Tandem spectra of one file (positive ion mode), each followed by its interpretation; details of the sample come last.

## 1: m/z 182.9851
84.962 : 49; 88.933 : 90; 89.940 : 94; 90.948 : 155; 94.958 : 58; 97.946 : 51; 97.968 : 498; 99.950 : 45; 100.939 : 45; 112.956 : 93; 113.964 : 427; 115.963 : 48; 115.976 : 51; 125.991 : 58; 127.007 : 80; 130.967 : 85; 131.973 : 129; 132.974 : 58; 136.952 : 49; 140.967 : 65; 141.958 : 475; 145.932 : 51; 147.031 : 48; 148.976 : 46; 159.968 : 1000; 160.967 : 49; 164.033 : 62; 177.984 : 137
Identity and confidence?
Reads as inorganic or metal-containing ion. Confidence 0.80. Observed at 1.4 min.

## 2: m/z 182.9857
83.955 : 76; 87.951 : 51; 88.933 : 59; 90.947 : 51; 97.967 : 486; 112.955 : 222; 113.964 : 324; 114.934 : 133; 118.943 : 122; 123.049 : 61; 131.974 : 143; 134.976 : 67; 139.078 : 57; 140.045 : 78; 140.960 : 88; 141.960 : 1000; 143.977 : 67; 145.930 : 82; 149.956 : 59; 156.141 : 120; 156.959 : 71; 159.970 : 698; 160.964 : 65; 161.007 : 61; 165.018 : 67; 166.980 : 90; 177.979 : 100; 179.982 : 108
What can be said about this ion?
Reads as inorganic or metal-containing ion. Confidence 0.65. Observed at 1.5 min.

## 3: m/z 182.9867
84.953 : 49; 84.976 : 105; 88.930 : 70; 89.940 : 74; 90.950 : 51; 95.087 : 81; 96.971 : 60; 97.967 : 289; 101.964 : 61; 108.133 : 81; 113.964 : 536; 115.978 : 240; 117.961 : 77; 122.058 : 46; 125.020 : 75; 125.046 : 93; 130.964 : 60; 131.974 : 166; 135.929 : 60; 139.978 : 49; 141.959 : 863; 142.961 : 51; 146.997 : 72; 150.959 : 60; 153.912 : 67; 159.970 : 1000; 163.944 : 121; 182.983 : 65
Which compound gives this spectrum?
Reads as inorganic or metal-containing ion. Confidence 0.80. Observed at 1.2 min.

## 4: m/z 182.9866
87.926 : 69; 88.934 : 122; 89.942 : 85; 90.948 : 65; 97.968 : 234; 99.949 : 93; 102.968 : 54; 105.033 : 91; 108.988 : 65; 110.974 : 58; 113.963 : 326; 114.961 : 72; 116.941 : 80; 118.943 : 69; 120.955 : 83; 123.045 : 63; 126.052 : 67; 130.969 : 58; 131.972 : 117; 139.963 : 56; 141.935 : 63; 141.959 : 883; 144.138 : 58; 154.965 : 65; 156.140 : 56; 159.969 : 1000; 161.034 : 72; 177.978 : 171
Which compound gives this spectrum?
Reads as inorganic or metal-containing ion. Confidence 0.80. Observed at 1.5 min.

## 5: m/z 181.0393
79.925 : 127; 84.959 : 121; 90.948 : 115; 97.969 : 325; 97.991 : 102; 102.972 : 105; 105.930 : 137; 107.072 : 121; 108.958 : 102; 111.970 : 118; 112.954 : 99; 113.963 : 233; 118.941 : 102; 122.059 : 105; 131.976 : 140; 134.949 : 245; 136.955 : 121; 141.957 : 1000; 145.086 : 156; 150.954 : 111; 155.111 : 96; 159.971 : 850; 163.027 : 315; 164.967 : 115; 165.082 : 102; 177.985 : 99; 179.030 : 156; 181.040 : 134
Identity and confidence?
Reads as inorganic or metal-containing ion. Confidence 0.65. Observed at 1.6 min.

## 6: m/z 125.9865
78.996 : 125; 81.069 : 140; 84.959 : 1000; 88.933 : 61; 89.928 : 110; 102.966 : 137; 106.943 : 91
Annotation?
Reads as inorganic or metal-containing ion. Confidence 0.80. Observed at 1.4 min.

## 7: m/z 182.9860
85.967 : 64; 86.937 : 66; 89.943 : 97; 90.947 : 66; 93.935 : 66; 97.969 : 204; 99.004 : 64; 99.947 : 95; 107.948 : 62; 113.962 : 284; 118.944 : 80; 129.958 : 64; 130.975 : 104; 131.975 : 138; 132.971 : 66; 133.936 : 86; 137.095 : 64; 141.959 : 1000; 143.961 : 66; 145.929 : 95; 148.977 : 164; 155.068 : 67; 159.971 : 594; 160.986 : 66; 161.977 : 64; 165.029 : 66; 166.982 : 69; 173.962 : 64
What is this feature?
Reads as inorganic or metal-containing ion. Confidence 0.65. Observed at 1.6 min.

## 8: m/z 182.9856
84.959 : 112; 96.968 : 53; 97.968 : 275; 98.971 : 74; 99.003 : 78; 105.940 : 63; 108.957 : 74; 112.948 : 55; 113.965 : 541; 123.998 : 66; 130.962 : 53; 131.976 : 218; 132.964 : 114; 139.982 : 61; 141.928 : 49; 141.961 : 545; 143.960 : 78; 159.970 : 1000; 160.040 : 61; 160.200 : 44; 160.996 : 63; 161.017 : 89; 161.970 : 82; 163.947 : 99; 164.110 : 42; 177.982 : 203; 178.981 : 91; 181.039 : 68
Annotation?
Reads as inorganic or metal-containing ion. Confidence 0.80. Observed at 1.5 min.

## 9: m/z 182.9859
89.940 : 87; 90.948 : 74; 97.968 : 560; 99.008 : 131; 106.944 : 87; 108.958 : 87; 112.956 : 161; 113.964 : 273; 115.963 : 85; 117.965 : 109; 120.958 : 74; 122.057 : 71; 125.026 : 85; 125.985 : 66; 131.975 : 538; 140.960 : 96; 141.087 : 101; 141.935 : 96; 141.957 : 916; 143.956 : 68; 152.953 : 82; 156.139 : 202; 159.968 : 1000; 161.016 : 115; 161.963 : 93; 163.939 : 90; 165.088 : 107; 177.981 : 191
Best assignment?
Reads as inorganic or metal-containing ion. Confidence 0.80. Observed at 1.6 min.

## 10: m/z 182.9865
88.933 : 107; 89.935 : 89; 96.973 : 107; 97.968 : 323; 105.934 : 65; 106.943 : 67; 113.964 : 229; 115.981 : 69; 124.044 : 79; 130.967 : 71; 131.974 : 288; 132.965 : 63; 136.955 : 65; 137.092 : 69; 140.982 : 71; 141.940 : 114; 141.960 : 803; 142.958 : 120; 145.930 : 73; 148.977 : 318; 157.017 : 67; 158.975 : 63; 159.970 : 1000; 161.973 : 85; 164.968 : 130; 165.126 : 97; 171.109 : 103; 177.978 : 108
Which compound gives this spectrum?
Reads as inorganic or metal-containing ion. Confidence 0.80. Observed at 1.3 min.

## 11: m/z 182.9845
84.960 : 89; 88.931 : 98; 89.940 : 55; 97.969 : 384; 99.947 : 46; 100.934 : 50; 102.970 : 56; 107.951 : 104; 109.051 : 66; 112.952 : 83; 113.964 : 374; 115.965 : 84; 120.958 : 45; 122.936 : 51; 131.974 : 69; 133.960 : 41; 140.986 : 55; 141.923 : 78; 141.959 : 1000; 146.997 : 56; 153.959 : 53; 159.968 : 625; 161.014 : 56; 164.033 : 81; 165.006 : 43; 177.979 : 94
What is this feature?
Reads as inorganic or metal-containing ion. Confidence 0.80. Observed at 1.3 min.

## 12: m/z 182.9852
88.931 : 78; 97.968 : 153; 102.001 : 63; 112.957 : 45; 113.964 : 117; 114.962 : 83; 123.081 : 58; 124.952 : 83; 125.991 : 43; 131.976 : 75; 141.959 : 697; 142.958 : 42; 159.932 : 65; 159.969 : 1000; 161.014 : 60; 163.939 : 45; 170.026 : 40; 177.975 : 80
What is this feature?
Reads as inorganic or metal-containing ion. Confidence 0.80. Observed at 1.4 min.

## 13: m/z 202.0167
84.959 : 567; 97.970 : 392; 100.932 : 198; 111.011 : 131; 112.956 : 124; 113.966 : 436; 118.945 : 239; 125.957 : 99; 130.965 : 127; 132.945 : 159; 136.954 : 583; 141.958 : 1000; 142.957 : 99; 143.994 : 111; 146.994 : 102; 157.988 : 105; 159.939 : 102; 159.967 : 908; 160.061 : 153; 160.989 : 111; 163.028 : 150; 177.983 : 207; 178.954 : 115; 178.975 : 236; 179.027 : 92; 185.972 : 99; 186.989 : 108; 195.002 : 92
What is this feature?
Reads as inorganic or metal-containing ion. Confidence 0.65. Observed at 1.2 min.

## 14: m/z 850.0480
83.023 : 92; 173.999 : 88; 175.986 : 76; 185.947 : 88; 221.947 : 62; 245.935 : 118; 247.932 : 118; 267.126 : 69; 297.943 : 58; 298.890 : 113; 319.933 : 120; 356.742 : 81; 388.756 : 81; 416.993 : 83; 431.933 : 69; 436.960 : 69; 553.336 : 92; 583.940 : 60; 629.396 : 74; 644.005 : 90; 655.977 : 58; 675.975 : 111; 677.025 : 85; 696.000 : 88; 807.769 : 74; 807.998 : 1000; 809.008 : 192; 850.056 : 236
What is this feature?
Mass differences fit C3H6 to 807.998. No confident formula. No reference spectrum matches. Observed at 1.4 min.

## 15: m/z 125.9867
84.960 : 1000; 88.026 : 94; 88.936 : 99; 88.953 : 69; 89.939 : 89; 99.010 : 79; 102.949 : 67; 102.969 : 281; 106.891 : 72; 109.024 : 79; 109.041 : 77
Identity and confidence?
Reads as inorganic or metal-containing ion. Confidence 0.80. Observed at 1.5 min.

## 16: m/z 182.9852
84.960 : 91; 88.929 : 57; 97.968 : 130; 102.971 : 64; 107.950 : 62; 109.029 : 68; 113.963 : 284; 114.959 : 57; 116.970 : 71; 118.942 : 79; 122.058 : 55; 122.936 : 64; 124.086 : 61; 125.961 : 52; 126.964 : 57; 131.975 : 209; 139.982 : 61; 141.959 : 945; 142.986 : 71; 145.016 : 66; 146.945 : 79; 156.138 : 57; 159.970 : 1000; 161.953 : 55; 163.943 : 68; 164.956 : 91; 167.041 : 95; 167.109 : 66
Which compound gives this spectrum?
Reads as inorganic or metal-containing ion. Confidence 0.65. Observed at 1.3 min.

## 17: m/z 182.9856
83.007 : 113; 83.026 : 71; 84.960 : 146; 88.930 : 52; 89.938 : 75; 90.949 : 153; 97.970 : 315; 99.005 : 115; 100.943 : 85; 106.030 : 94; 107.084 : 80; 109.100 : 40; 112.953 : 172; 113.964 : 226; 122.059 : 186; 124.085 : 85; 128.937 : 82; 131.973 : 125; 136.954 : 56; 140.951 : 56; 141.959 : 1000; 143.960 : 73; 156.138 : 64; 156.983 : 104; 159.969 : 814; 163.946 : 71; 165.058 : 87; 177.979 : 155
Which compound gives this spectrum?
Reads as inorganic or metal-containing ion. Confidence 0.65. Observed at 1.5 min.

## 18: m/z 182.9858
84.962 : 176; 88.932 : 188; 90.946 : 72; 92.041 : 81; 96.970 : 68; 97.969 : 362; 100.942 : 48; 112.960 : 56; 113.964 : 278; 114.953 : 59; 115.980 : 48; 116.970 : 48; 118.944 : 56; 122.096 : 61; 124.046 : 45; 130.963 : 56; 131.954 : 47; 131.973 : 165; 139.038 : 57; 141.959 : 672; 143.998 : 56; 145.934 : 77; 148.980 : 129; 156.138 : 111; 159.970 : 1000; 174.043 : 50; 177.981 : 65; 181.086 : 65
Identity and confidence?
Reads as inorganic or metal-containing ion. Confidence 0.80. Observed at 1.4 min.

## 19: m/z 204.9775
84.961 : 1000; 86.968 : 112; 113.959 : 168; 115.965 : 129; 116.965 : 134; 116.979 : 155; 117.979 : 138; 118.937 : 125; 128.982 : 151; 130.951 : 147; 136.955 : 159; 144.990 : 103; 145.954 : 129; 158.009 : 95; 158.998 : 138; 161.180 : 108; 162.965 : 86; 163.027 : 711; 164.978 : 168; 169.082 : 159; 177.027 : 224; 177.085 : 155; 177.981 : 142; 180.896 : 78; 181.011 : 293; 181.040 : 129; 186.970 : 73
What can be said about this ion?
Reads as inorganic or metal-containing ion. Confidence 0.65. Observed at 1.5 min.

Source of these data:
Instrument: maXis 4G
Run type: blank
Dataset: Nobel twin study blood plasma
